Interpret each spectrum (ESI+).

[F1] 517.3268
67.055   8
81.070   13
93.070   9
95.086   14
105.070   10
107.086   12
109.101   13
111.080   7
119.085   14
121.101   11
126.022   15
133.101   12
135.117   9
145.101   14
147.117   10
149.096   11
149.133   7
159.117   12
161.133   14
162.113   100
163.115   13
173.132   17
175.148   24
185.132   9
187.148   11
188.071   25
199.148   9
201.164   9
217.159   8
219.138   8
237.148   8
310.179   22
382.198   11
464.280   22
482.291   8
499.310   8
Formula candidates: C29H45N2O6+ (score 0.53, explains 92%). If C29H45N2O6+: peaks explained: 482.291 C29H40NO5+, 464.280 C29H38NO4+, 310.179 C20H24NO2+, 237.148 C14H21O3+, 219.138 C14H19O2+, 217.159 C15H21O+, 201.164 C15H21+, 199.148 C15H19+, 188.071 C11H10NO2+, 187.148 C14H19+, 185.132 C14H17+, 175.148 C13H19+, 173.132 C13H17+, 162.113 C7H16NO3+, 161.133 C12H17+, 159.117 C12H15+, 149.133 C11H17+, 149.096 C10H13O+, 147.117 C11H15+, 145.101 C11H13+, 135.117 C10H15+, 133.101 C10H13+, 121.101 C9H13+, 119.085 C9H11+, 111.080 C7H11O+, 109.101 C8H13+, 107.086 C8H11+, 105.070 C8H9+, 95.086 C7H11+, 93.070 C7H9+, 81.070 C6H9+, 67.055 C5H7+. Retention 4.0 min.

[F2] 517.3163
81.070   35 C6H9+
93.070   35 C7H9+
95.086   55 C7H11+
105.070   32 C8H9+
107.086   39 C8H11+
109.101   38 C8H13+
119.086   47 C9H11+
121.101   33 C9H13+
126.022   47
131.086   28 C10H11+
133.101   35 C10H13+
135.117   36 C10H15+
140.068   59
145.101   47 C11H13+
147.117   28 C11H15+
149.096   34 C10H13O+
149.132   28 C11H17+
157.101   25 C12H13+
159.117   40 C12H15+
161.133   51 C12H17+
171.117   25 C13H15+
173.132   40 C13H17+
175.148   58 C13H19+
185.133   30 C14H17+
187.148   33 C14H19+
188.071   58
191.143   26 C13H19O+
197.132   25 C15H17+
201.164   31 C15H21+
208.064   23
221.154   39 C14H21O2+
261.148   26 C16H21O3+
382.201   32
453.299   24 C29H41O4+ (loss of CH2O2 + H2O)
464.283   100
465.288   40
Likely formula C30H44O7 ([M+H]+, ion C30H45O7+). Retention 3.9 min.

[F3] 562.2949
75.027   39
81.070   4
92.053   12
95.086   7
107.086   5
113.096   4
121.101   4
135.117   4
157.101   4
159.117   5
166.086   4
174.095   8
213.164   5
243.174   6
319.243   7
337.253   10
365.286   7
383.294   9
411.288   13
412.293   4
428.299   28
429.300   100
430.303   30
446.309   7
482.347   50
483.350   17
Low-mass fragments fit 159.117 C12H15+, 95.086 C7H11+. Retention 3.9 min.

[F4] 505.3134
81.070   28 C6H9+
93.070   23 C7H9+
95.086   33 C7H11+
104.107   100
105.070   20 C8H9+
107.086   34 C8H11+
109.101   28 C8H13+
115.086   14
119.086   33 C9H11+
121.101   32 C9H13+
125.096   15 C8H13O+
131.086   16 C10H11+
133.101   34 C10H13+
135.081   15 C9H11O+
135.116   19 C10H15+
145.101   39 C11H13+
147.117   35 C11H15+
149.096   23 C10H13O+
149.133   21 C11H17+
157.101   22 C12H13+
159.117   50 C12H15+
161.133   33 C12H17+
171.117   28 C13H15+
173.133   47 C13H17+
175.112   14 C12H15O+
175.149   22 C13H19+
185.132   31 C14H17+
187.148   49 C14H19+
191.143   14 C13H19O+
199.149   19 C15H19+
201.163   20 C15H21+
203.143   14 C14H19O+
219.138   17 C14H19O2+
233.154   27 C15H21O2+
355.263   22 C24H35O2+
441.298   17 C28H41O4+ (loss of CH2O2 + H2O)
Likely formula C29H44O7 ([M+H]+, ion C29H45O7+). Retention 3.9 min.

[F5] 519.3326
69.070   30 C5H9+
81.070   65 C6H9+
93.070   41 C7H9+
95.086   92 C7H11+
105.070   48 C8H9+
107.086   78 C8H11+
109.101   46 C8H13+
119.086   57 C9H11+
121.101   71 C9H13+
131.086   47 C10H11+
133.101   63 C10H13+
135.117   42 C10H15+
145.101   72 C11H13+
147.117   64 C11H15+
157.101   37 C12H13+
159.117   81 C12H15+
161.133   63 C12H17+
171.117   53 C13H15+
173.132   100 C13H17+
175.148   52 C13H19+
185.132   68 C14H17+
187.148   68 C14H19+
191.143   35 C13H19O+
197.133   30 C15H17+
199.148   43 C15H19+
203.144   39 C14H19O+
215.143   34 C15H19O+
219.138   38 C14H19O2+
233.154   41 C15H21O2+
367.264   39 C25H35O2+
385.275   94 C25H37O3+
386.280   34
438.317   35
465.301   33 C30H41O4+ (loss of 3 H2O)
471.311   62 C29H43O5+ (loss of CH4O2)
483.313   38 C30H43O5+ (loss of 2 H2O)
Best ion formula, uncertain: C30H47O7+. This scan alone may not settle the call. Retention 3.8 min.

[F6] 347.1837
55.055   5 C4H7+
67.055   9 C5H7+
69.070   12 C5H9+
81.070   26 C6H9+
83.086   10 C6H11+
85.065   8 C5H9O+
93.070   9 C7H9+
95.086   22 C7H11+
97.101   7 C7H13+
99.080   9 C6H11O+
107.085   9 C8H11+
109.101   18 C8H13+
119.086   11 C9H11+
121.101   15 C9H13+
123.117   8 C9H15+
133.101   10 C10H13+
135.117   12 C10H15+
147.117   10 C11H15+
149.133   9 C11H17+
159.117   6 C12H15+
161.133   11 C12H17+
173.117   5 C9H17O3+
173.133   5 C13H17+
175.148   7 C13H19+
193.122   7 C12H17O2+
201.091   9 C13H13O2+
255.210   15
277.216   12
283.167   6
293.283   13
295.226   12
301.180   8 C19H25O3+ (loss of CH2O2)
329.175   30 C20H25O4+ (loss of H2O)
329.247   17
330.177   7
347.183   100 C20H27O5+ (precursor)
Likely formula C20H26O5 ([M+H]+, ion C20H27O5+). This scan alone may not settle the call. Retention 3.9 min.

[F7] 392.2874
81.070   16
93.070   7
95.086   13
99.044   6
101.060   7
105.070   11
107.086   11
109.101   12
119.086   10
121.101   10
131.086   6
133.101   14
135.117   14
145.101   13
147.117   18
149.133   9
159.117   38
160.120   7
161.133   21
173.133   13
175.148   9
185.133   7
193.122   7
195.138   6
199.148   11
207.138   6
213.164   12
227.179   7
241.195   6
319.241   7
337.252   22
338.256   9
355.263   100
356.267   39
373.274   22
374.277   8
The ion is C24H39O4+. Class: Steroids and steroid derivatives. What was isolated is the M+1 isotope of that ion. Retention 3.9 min.

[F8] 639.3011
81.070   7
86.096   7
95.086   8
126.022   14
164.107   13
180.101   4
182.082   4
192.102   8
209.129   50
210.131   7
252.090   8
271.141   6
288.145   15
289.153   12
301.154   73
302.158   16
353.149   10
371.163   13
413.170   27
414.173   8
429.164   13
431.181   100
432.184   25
Low-mass fragments fit 95.086 C7H11+, 86.096 C5H12N+, 81.070 C6H9+. Retention 4.0 min.

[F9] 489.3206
69.034   41 C4H5O+
81.070   39 C6H9+
93.070   29 C7H9+
95.086   56 C7H11+
105.070   33 C8H9+
107.086   47 C8H11+
109.101   32 C8H13+
113.060   43 C6H9O2+
119.086   58 C9H11+
121.101   46 C9H13+
131.086   26 C10H11+
133.101   69 C10H13+
135.117   33 C10H15+
145.101   57 C11H13+
147.117   51 C11H15+
149.096   38 C10H13O+
149.132   25 C11H17+
157.101   24 C12H13+
159.117   76 C12H15+
161.133   100 C12H17+
171.117   28 C13H15+
173.133   71 C13H17+
175.148   32 C13H19+
185.133   39 C14H17+
187.148   56 C14H19+
199.148   37 C15H19+
201.164   33 C15H21+
219.138   22 C14H19O2+
247.169   47 C16H23O2+
425.305   54 C28H41O3+ (loss of CH2O2 + H2O)
435.289   22 C29H39O3+ (loss of 3 H2O)
441.300   75 C28H41O4+ (loss of CH4O2)
442.303   41
453.299   42 C29H41O4+ (loss of 2 H2O)
471.310   75 C29H43O5+ (loss of H2O)
472.314   26
[M+H]+ of C29H44O6; a weak lead is CC1(C)CCC2(C(=O)O)CCC3=C(CCC4C3(C)CCC3C4(C)CC(O)C(O)C3(C)C(=O)O)C2C1 or something close to it. Retention 3.9 min.
Chance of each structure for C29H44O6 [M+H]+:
- CC1(C)CCC2(C(=O)O)CCC3=C(CCC4C3(C)CCC3C4(C)CC(O)C(O)C3(C)C(=O)O)C2C1 0.37
- something else 0.63

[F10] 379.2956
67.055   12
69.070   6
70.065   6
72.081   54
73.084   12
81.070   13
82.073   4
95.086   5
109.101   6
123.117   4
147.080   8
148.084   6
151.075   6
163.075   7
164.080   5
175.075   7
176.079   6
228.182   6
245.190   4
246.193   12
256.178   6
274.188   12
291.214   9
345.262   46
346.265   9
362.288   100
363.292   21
Best ion formula, uncertain: C22H39N2O3+. This scan alone may not settle the call. Much of the strong signal is not assigned to this ion. Retention 3.9 min.

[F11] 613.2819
107.086   5 C8H11+
126.022   36 C2H8NO3S+
159.117   10 C12H15+
199.148   9 C15H19+
208.064   13 C7H14NO4S+
209.132   14
213.164   7 C16H21+
227.144   13 C16H19O+
319.241   24
320.246   7
337.252   39
338.256   14
462.267   100
463.270   35
480.278   29 C22H42NO10+
481.282   7
498.289   15
563.289   9
573.274   11 C25H49O10S2+ (loss of CN2)
591.283   10
[M+NH4]+ of C26H45NO10S2; a weak lead is 3-Sulfocholyltaurine, CC(CCC(=O)NCCS(=O)(=O)O)C1CCC2C3C(O)CC4CC(OS(=O)(=O)O)CCC4(C)C3CC(O)C12C or something close to it. Class: Steroids and steroid derivatives. Retention 3.9 min.
Chance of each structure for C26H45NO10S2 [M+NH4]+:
- 3-Sulfocholyltaurine, CC(CCC(=O)NCCS(=O)(=O)O)C1CCC2C3C(O)CC4CC(OS(=O)(=O)O)CCC4(C)C3CC(O)C12C 0.28
- CC(CCC(=O)NCCS(=O)(=O)O)C1CCC2C3C(OS(=O)(=O)O)CC4CC(O)CCC4(C)C3CC(O)C12C 0.14
- CC(CCC(=O)NCCS(=O)(=O)O)C1CCC2C3C(O)CC4CC(O)CCC4(C)C3CC(OS(=O)(=O)O)C12C (in silico) 0.03
- something else 0.55

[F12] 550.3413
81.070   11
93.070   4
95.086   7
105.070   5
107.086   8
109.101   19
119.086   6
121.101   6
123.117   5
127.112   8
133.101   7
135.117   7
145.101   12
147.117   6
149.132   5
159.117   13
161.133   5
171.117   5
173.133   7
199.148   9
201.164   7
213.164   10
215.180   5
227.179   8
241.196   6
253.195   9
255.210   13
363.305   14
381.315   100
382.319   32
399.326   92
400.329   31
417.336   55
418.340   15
Likely formula C27H48O8S ([M+NH4]+, ion C27H52NO8S+). Retention 3.8 min.

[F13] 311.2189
55.055   4 C4H7+
57.070   4 C4H9+
67.055   7 C5H7+
69.070   6 C5H9+
71.086   4 C5H11+
79.054   4 C6H7+
81.070   12 C6H9+
83.086   6 C6H11+
85.065   4 C5H9O+
91.054   4 C7H7+
93.070   7 C7H9+
95.086   12 C7H11+
97.065   3 C6H9O+
97.101   5 C7H13+
99.080   5 C6H11O+
105.070   5 C8H9+
107.086   7 C8H11+
109.065   3 C7H9O+
109.101   7 C8H13+
111.080   3 C7H11O+
119.085   4 C9H11+
121.101   6 C9H13+
123.080   3 C8H11O+
125.096   6 C8H13O+
133.101   4 C10H13+
135.117   4 C10H15+
139.112   3 C9H15O+
149.096   3 C10H13O+
159.117   3 C12H15+
269.105   3
275.201   12
277.155   3
287.117   5
293.211   9
305.125   5
311.219   100 C16H32NaO4+ (precursor)
Likely formula C16H32O4 ([M+Na]+, ion C16H32NaO4+). This scan alone may not settle the call. Retention 3.9 min.

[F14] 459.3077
55.055   17 C4H7+
81.070   25 C6H9+
93.070   19 C7H9+
95.085   34 C7H11+
105.070   17 C8H9+
107.085   28 C8H11+
109.101   25 C8H13+
119.086   28 C9H11+
121.101   22 C9H13+
131.085   13 C10H11+
133.101   25 C10H13+
135.117   18 C10H15+
145.101   23 C11H13+
147.117   22 C11H15+
149.096   100 C10H13O+
149.133   17 C11H17+
157.101   14 C12H13+
159.117   27 C12H15+
161.133   31 C12H17+
163.148   19 C12H19+
171.117   15 C13H15+
173.132   29 C13H17+
175.112   11 C12H15O+
175.148   18 C13H19+
177.127   11 C12H17O+
185.132   25 C14H17+
187.148   32 C14H19+
189.164   13 C14H21+
191.143   14 C13H19O+
199.148   20 C15H19+
201.163   14 C15H21+
217.159   16 C15H21O+
233.154   16 C15H21O2+
395.295   19 C27H39O2+ (loss of CH2O2 + H2O)
413.305   30 C27H41O3+ (loss of CH2O2)
441.296   19
Best ion formula, uncertain: C28H43O5+. This scan alone may not settle the call. Retention 4.0 min.

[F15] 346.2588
67.055   19 C5H7+
69.070   21 C5H9+
79.054   11 C6H7+
81.070   67 C6H9+
83.086   11 C6H11+
93.070   25 C7H9+
95.086   38 C7H11+
105.070   17 C8H9+
107.086   28 C8H11+
109.101   31 C8H13+
119.086   23 C9H11+
121.101   34 C9H13+
123.117   12 C9H15+
133.065   12 C9H9O+
133.101   23 C10H13+
135.117   30 C10H15+
145.102   15 C11H13+
147.117   31 C11H15+
149.133   21 C11H17+
159.117   17 C12H15+
161.132   51 C12H17+
173.132   21 C13H17+
175.148   27 C13H19+
193.122   40
217.086   36
247.169   14 C16H23O2+ (loss of C2H13NO3)
255.174   26
255.210   86
264.137   12
275.199   12 C18H27O2+ (loss of H9NO3)
283.170   24
293.283   14
301.179   33
311.237   19
329.176   37
329.247   100
Likely formula C18H32O5 ([M+NH4]+, ion C18H36NO5+). This scan alone may not settle the call. Retention 3.9 min.

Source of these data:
Species: Mus musculus
Mass spectrometer: Q Exactive
Preparation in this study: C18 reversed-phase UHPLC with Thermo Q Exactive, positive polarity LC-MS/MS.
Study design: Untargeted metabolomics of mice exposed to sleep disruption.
Treatment: sleep disruption (group not specified)
Method: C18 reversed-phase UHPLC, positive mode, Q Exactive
Strain: C57BL/6N
Dataset: ONR MouseStudy
